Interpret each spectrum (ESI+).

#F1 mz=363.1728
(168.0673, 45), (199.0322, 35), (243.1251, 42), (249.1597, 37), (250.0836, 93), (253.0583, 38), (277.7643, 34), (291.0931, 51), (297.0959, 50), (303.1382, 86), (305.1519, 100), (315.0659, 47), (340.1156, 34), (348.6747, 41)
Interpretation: C22H23N2O3+; most likely C22H22N2O3 as [M+H]+. No structure assigned. Some main peaks are unassigned, so the spectrum may be mixed. tR 2.2 min.

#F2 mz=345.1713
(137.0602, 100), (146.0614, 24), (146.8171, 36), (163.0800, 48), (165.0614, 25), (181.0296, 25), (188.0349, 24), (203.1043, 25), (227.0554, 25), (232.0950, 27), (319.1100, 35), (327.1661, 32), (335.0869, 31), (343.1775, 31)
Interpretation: Tentative composition C20H25O5+. Some main peaks are unassigned, so the spectrum may be mixed. tR 3.1 min.

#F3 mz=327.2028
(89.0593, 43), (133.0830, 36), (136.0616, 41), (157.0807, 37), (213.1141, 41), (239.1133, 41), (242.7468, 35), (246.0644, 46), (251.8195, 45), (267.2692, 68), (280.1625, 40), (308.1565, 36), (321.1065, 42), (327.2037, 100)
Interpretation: Tentative composition C14H31O8+. Some main peaks are unassigned, so the spectrum may be mixed. tR 2.1 min.

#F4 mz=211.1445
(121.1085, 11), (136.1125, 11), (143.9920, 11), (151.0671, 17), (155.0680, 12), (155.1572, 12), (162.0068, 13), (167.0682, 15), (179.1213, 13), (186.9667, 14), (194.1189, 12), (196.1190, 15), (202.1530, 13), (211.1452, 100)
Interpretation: Small ions: 136.1125 C9H14N+. tR 2.7 min.

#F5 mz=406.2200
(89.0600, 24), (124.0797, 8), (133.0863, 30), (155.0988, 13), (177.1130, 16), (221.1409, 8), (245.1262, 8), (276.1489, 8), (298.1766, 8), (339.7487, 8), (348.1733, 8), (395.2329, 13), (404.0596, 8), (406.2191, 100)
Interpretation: Small ions: 133.0863 C6H13O3+, 89.0600 C4H9O2+. Commonly read as 133.0863 (polyethylene glycol unit), 89.0600 (polyethylene glycol unit), though other structures fit. tR 3.3 min.

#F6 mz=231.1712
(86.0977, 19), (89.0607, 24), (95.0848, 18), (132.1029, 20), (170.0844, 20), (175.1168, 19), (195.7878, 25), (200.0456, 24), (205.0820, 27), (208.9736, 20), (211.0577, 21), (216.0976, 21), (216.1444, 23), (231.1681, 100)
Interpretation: Small ions: 132.1029 C6H14NO2+, 95.0848 C7H11+, 89.0607 C4H9O2+. Commonly read as 89.0607 (polyethylene glycol unit), though other structures fit. tR 1.0 min.

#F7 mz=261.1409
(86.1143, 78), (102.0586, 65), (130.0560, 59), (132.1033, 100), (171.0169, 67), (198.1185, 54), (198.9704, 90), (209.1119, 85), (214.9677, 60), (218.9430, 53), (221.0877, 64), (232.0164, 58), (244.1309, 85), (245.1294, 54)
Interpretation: Unassigned. tR 1.0 min.

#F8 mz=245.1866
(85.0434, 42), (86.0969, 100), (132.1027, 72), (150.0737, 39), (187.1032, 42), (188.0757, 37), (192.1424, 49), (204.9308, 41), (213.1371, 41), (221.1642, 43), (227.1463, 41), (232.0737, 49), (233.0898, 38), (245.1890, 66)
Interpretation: Small ions: 132.1027 C6H14NO2+, 86.0969 C5H12N+. Commonly read as 86.0969 (leucine or isoleucine immonium), though other structures fit. tR 2.2 min.

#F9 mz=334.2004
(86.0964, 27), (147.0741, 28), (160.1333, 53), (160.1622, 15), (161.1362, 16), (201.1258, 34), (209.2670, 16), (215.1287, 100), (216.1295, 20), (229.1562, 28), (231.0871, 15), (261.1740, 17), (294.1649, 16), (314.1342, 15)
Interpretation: Small ions: 86.0964 C5H12N+. Commonly read as 86.0964 (leucine or isoleucine immonium), though other structures fit. Candidate ion formulas, none certain: C14H28N3O6+ (60% of fragment height). tR 2.7 min.

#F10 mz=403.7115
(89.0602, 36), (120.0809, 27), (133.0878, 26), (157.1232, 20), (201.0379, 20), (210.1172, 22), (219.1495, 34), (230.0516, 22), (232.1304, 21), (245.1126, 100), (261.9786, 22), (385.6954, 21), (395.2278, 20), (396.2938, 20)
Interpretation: Precursor loses H2O to 385.6954. Small ions: 157.1232 C9H17O2+, 120.0809 C8H10N+, 89.0602 C4H9O2+. Commonly read as 120.0809 (phenylalanine immonium), 89.0602 (polyethylene glycol unit), though other structures fit. tR 3.3 min.

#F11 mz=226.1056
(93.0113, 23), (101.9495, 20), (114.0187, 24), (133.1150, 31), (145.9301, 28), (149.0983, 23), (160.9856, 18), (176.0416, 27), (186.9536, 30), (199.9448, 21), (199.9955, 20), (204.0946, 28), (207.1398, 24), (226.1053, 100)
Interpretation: Tentative composition C9H17NNaO4+. This ion alone may not settle the call. Some main peaks are unassigned, so the spectrum may be mixed. tR 2.7 min.

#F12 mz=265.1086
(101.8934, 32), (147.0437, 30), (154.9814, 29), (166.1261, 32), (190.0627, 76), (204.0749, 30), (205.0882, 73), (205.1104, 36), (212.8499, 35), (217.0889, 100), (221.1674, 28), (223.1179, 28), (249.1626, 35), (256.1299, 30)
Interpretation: Tentative composition C14H17O5+. This scan alone may not settle the call. Some main peaks are unassigned, so the spectrum may be mixed. tR 3.2 min.

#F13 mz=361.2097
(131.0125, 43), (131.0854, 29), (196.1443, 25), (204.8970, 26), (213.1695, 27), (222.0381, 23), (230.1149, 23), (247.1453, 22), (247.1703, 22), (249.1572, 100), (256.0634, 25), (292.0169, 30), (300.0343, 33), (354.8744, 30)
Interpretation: Small ions: 131.0854 C10H11+. tR 1.4 min.

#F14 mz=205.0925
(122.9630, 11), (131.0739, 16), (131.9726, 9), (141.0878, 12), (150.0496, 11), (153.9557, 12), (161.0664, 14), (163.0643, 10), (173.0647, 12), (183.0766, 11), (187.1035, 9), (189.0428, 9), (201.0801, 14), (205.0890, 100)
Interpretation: Precursor loses CH4O to 173.0647. tR 2.6 min.

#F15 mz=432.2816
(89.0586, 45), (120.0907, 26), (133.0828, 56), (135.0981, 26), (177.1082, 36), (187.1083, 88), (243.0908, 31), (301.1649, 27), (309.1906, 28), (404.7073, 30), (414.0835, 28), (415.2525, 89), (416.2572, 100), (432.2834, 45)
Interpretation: Tentative composition C18H42NO10+. This spectrum alone may not be enough to confirm it. Some main peaks are unassigned, so the spectrum may be mixed. tR 2.6 min.

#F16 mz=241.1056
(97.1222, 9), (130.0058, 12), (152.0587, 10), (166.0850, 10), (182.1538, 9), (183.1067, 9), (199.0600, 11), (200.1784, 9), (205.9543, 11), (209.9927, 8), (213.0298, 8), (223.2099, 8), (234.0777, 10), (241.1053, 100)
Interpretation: No confident match or formula. tR 3.0 min.

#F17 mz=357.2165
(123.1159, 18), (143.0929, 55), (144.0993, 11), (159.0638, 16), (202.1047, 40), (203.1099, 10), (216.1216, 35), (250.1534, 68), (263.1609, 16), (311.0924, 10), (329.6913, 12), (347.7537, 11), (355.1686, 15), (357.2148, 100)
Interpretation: Candidate ion formulas, none certain: C16H29N4O5+ (64% of fragment height). tR 3.0 min.

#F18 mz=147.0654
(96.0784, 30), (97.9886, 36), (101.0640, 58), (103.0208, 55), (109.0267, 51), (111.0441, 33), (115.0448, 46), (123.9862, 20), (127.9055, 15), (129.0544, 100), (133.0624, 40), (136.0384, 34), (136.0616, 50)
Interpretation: Precursor loses H2O to 129.0544, 2 H2O to 111.0441. tR 1.0 min.

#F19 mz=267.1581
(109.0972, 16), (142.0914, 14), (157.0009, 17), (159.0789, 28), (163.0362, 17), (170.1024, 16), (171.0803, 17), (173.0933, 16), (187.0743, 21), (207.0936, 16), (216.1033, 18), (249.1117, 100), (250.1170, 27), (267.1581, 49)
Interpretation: Unknown. tR 2.8 min.

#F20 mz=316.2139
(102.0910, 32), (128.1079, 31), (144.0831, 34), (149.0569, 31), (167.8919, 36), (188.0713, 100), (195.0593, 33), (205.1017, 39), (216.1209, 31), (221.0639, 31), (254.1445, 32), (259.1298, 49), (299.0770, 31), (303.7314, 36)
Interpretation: Tentative composition C16H30NO5+. This spectrum alone may not be enough to confirm it. Some main peaks are unassigned, so the spectrum may be mixed. tR 1.2 min.

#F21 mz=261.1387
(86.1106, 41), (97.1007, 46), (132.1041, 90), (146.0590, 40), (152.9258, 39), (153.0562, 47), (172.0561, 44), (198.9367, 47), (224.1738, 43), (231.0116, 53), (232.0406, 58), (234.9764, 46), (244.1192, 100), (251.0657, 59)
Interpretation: Small ions: 97.1007 C7H13+. tR 1.6 min.

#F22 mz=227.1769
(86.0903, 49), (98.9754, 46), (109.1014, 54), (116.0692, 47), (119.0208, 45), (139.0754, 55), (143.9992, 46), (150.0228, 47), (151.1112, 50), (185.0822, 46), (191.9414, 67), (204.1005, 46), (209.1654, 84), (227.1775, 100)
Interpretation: Precursor loses H2O to 209.1654. Small ions: 109.1014 C8H13+. tR 1.9 min.

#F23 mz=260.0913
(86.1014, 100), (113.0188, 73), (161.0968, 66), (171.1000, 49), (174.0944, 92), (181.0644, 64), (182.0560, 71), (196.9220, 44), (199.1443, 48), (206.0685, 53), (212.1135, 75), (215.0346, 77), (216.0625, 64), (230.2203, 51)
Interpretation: Tentative composition C12H15NNaO4+. This ion alone may not settle the call. Some main peaks are unassigned, so the spectrum may be mixed. tR 2.9 min.

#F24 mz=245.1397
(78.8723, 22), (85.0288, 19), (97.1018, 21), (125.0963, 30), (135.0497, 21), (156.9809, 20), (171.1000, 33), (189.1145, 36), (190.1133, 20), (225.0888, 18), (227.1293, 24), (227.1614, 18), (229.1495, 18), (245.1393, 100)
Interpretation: Ion formula C12H21O5+; adduct and structure open. This scan alone may not settle the call. Some main peaks are unassigned, so the spectrum may be mixed. tR 3.1 min.

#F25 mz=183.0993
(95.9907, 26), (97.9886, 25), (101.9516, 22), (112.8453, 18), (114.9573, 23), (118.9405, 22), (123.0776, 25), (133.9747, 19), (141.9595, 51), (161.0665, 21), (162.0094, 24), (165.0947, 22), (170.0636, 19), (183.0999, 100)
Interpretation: Precursor loses C2H4O2 to 123.0776. tR 1.2 min.

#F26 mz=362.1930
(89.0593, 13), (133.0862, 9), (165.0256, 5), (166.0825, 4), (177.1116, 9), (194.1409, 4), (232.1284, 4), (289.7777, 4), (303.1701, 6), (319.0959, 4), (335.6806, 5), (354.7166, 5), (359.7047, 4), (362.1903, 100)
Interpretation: Small ions: 89.0593 C4H9O2+. Commonly read as 89.0593 (polyethylene glycol unit), though other structures fit. tR 3.2 min.

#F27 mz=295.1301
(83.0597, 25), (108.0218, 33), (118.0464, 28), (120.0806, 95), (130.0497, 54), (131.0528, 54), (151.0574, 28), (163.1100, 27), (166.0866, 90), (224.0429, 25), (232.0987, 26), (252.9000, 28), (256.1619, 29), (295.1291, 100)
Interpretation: C14H19N2O5+; most likely C14H18N2O5 as [M+H]+. No structure assigned. tR 2.1 min.

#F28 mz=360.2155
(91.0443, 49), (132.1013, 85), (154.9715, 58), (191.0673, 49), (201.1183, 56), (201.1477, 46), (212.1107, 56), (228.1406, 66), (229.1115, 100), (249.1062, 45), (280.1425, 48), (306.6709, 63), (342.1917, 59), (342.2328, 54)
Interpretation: Tentative composition C16H30N3O6+. This spectrum alone may not be enough to confirm it. tR 2.4 min.

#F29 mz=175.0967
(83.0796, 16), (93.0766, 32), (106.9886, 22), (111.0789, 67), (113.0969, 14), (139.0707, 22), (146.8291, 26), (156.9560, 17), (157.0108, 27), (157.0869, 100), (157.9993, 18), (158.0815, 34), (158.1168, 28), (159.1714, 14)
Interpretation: Precursor loses CH2O2 + H2O to 111.0789. Small ions: 113.0969 C7H13O+. tR 2.8 min.

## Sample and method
Sample origin: Homo sapiens
Mass spectrometer: maXis
Material: hand skin swab
Method: C18 reverse phase, ESI positive, maXis
Clinical group: healthy
Extract: ethanol-water (1:1)
Dataset: Trace detection of skin molecules on objects Volunteers 1-11 MS/MS Data
